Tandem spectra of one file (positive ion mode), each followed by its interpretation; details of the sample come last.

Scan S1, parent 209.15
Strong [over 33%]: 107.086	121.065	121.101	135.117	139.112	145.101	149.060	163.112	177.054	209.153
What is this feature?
No confident match or formula. Retention time: 3.1 min.

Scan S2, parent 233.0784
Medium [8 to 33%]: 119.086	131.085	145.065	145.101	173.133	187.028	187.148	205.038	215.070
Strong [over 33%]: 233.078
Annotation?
Small ions: 131.085 C10H11+, 119.086 C9H11+. Retention time: 3.1 min.

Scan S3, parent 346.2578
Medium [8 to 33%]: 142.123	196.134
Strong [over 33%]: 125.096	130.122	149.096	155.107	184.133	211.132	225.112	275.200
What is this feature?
Small ions: 155.107 C9H15O2+, 125.096 C8H13O+. Retention time: 3.1 min.

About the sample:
MS platform: qExactive
Method: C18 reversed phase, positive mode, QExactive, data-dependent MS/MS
Run type: blank
Study: Fermentation Festival Samples GNPS
MassIVE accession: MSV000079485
